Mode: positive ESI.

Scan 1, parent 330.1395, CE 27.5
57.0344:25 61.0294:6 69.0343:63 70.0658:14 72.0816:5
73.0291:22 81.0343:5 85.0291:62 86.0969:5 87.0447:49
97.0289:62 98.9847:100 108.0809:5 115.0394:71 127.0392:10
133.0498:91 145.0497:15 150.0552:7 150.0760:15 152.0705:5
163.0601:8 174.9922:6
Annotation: C11H24NO10+; most likely C11H20O10 as [M+NH4]+. No structure assigned. (p = 0.95).
Ranked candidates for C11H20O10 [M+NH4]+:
OCC1(O)COC(OCC2OC(O)C(O)C(O)C2O)C1O 0.19
OCC1OC(OC2OCC(O)(CO)C2O)C(O)C(O)C1O 0.16
not listed 0.65
Assigned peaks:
57.0344 C3H5O+
61.0294 C2H5O2+
69.0343 C4H5O+
73.0291 C3H5O2+
81.0343 C5H5O+
85.0291 C4H5O2+
87.0447 C4H7O2+
97.0289 C5H5O2+
115.0394 C5H7O3+
127.0392 C6H7O3+
133.0498 C5H9O4+
145.0497 C6H9O4+
150.0552 C8H8NO2+
150.0760 C5H12NO4+
152.0705 C8H10NO2+
163.0601 C6H11O5+

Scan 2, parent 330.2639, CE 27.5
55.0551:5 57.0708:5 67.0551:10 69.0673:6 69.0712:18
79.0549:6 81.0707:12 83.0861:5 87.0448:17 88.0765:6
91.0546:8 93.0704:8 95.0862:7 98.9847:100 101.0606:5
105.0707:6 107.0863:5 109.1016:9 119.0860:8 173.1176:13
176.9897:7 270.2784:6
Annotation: C18H36NO4+; most likely C18H32O4 as [M+NH4]+. No structure assigned.

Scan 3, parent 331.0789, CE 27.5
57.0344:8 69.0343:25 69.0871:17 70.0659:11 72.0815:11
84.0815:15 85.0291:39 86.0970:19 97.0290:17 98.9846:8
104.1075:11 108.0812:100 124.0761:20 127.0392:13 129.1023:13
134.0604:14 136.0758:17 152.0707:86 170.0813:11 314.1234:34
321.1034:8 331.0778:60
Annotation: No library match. No confident formula. By mass alone: 170.0813 C8H12NO3+, 152.0707 C8H10NO2+, 136.0758 C8H10NO+, 129.1023 C6H13N2O+, 127.0392 C6H7O3+, 124.0761 C7H10NO+, 108.0812 C7H10N+, 104.1075 C5H14NO+, 97.0290 C5H5O2+, 86.0970 C5H12N+, 85.0291 C4H5O2+, 84.0815 C5H10N+, 72.0815 C4H10N+. Possible markers: 136.0758 (tyrosine immonium), 86.0970 (leucine or isoleucine immonium), 84.0815 (lysine or pipecolate immonium).

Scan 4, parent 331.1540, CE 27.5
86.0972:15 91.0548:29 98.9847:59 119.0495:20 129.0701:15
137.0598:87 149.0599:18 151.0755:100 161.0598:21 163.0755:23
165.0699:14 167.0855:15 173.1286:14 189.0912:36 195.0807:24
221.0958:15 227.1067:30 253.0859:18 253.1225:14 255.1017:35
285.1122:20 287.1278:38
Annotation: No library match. No confident formula. Neutral losses: C2H6O to 285.1122. By mass alone: 173.1286 C8H17N2O2+, 129.0701 C10H9+, 91.0548 C7H7+, 86.0972 C5H12N+. Possible markers: 91.0548 (benzyl or tropylium), 86.0972 (leucine or isoleucine immonium).

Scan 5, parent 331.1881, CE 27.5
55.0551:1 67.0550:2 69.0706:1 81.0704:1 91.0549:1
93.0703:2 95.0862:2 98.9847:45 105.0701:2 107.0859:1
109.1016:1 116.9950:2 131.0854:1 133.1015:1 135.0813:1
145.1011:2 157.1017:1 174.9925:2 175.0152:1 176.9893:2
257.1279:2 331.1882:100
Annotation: Tentative composition C18H28NaO4+. (p = 0.78).
Assigned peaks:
67.0550 C5H7+
93.0703 C7H9+
95.0862 C7H11+
145.1011 C11H13+
331.1882 C18H28NaO4+ (precursor)

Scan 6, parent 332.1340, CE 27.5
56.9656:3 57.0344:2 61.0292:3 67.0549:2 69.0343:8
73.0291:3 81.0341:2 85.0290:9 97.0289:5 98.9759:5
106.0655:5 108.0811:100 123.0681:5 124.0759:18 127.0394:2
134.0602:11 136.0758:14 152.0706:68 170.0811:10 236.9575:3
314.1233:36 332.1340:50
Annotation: Tentatively Pyridoxine + O-Hex, Cc1ncc(COC2OC(CO)C(O)C(O)C2O)c(CO)c1O or a related isomer (C14H21NO8, [M+H]+). Likely class: Pyridines and derivatives. (p = 0.68).
Ranked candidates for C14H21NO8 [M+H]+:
Pyridoxine + O-Hex, Cc1ncc(COC2OC(CO)C(O)C(O)C2O)c(CO)c1O 0.24
Cc1ncc(COCC2OC(O)C(O)C(O)C2O)c(CO)c1O 0.06
Cc1ncc(COC2(CO)OC(CO)C(O)C2O)c(CO)c1O 0.04
not listed 0.66
Assigned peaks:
69.0343 C4H5O+
85.0290 C4H5O2+
97.0289 C5H5O2+
106.0655 C7H8N+
108.0811 C7H10N+
124.0759 C7H10NO+
134.0602 C8H8NO+
136.0758 C8H10NO+
152.0706 C8H10NO2+
170.0811 C8H12NO3+
314.1233 C14H20NO7+ (H2O lost)
332.1340 C14H22NO8+ (precursor)

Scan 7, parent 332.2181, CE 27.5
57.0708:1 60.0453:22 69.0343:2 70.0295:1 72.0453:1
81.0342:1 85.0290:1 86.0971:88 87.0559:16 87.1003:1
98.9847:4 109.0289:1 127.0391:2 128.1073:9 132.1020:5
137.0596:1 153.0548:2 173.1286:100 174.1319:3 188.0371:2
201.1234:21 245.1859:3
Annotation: Tentatively Ser-Ile-Leu, CCC(C)C(NC(=O)C(N)CO)C(=O)NC(CC(C)C)C(=O)O or a related isomer (C15H29N3O5, [M+H]+). Likely class: Carboxylic acids and derivatives. (p = 0.51).
Ranked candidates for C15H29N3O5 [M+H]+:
Ser-Ile-Ile, CCC(C)C(NC(=O)C(NC(=O)C(N)CO)C(C)CC)C(=O)O 0.16
Ser-Ile-Leu, CCC(C)C(NC(=O)C(N)CO)C(=O)NC(CC(C)C)C(=O)O 0.10
Ser-Leu-Leu, CC(C)CC(NC(=O)C(CC(C)C)NC(=O)C(N)CO)C(=O)O 0.04
Ser-Leu-Ile, CCC(C)C(NC(=O)C(CC(C)C)NC(=O)C(N)CO)C(=O)O 0.04
not listed 0.66
Assigned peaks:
60.0453 C2H6NO+
86.0971 C5H12N+
87.0559 C3H7N2O+
128.1073 C7H14NO+
132.1020 C6H14NO2+
173.1286 C8H17N2O2+
201.1234 C9H17N2O3+

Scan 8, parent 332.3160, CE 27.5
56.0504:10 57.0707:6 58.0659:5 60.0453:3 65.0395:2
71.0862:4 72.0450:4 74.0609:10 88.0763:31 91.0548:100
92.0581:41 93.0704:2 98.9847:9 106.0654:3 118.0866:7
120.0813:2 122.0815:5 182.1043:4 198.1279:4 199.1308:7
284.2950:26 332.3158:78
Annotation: Tentative composition C19H42NO3+. (p = 0.78).
Ranked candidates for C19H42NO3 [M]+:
CCCCCCCCCCCCCCC[N+](O)(CCO)CCO (in silico) 0.12
not listed 0.88
Assigned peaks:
56.0504 C3H6N+
57.0707 C4H9+
58.0659 C3H8N+
74.0609 C3H8NO+
88.0763 C4H10NO+
91.0548 C7H7+
118.0866 C5H12NO2+
122.0815 C4H12NO3+
284.2950 C18H38NO+ (CH4O2 lost)
332.3158 C19H42NO3+ (precursor)

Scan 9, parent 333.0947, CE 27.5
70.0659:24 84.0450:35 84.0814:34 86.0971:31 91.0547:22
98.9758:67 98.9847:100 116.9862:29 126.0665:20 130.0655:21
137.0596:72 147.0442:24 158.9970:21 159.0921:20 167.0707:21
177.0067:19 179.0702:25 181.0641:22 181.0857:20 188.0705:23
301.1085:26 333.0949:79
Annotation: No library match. No confident formula. By mass alone: 167.0707 C9H11O3+, 159.0921 C10H11N2+, 130.0655 C9H8N+, 126.0665 C5H8N3O+, 91.0547 C7H7+, 86.0971 C5H12N+, 84.0814 C5H10N+, 84.0450 C4H6NO+. Possible markers: 159.0921 (tryptophan immonium), 130.0655 (indole methylene), 91.0547 (benzyl or tropylium).

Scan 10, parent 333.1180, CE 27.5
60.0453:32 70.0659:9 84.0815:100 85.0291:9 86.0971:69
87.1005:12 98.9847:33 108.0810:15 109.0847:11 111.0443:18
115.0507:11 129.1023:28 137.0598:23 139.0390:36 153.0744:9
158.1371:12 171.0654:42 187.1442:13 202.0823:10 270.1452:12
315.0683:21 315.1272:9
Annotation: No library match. No confident formula. Neutral losses: C6H10O5 to 171.0654. By mass alone: 139.0390 C7H7O3+, 129.1023 C6H13N2O+, 115.0507 C4H7N2O2+, 111.0443 C6H7O2+, 108.0810 C7H10N+, 86.0971 C5H12N+, 85.0291 C4H5O2+, 84.0815 C5H10N+. Possible markers: 86.0971 (leucine or isoleucine immonium), 84.0815 (lysine or pipecolate immonium).

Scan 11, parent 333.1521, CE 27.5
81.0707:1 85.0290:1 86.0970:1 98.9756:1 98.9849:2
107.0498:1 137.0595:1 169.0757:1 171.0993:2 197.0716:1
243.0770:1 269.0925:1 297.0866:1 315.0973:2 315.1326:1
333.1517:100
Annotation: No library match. No confident formula. Neutral losses: C6H10O5 to 171.0993. By mass alone: 107.0498 C7H7O+, 86.0970 C5H12N+, 85.0290 C4H5O2+. Possible markers: 86.0970 (leucine or isoleucine immonium).

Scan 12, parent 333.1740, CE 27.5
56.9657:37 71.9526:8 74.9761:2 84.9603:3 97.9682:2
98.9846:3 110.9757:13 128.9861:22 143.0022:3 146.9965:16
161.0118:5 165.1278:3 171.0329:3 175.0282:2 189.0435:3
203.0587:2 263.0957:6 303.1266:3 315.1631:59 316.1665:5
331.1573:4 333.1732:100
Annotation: Probably not a sample metabolite as such: calcium adduct ion, CaC18H29O3+. (p = 0.52).

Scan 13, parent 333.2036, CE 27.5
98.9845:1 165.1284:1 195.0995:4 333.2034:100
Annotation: Tentative composition C18H30NaO4+. (p = 0.88).
Assigned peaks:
165.1284 C11H17O+
195.0995 C9H16NaO3+
333.2034 C18H30NaO4+ (precursor)

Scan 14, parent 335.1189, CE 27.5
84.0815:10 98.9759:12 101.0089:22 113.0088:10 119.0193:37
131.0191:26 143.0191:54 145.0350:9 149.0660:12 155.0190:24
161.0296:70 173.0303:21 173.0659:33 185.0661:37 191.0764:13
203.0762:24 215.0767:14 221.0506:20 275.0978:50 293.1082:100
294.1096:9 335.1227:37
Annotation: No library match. No confident formula. Neutral losses: C2H2O to 293.1082, C2H4O2 to 275.0978, C5H8O4 to 203.0762, C6H10O5 to 173.0659. By mass alone: 84.0815 C5H10N+.

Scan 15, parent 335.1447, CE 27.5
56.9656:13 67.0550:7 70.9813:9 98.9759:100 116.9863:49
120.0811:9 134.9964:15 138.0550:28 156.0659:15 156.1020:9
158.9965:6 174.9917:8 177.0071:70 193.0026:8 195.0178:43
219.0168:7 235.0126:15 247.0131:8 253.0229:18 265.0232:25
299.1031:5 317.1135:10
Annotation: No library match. No confident formula. By mass alone: 156.1020 C8H14NO2+, 156.0659 C7H10NO3+, 138.0550 C7H8NO2+, 120.0811 C8H10N+.

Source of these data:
Organism listed for the study: Platycodon grandiflorus
MS platform: Q Exactive
Title: Reference metabolome of Platycodon grandiflorus, several tissues, redundant spectra removed
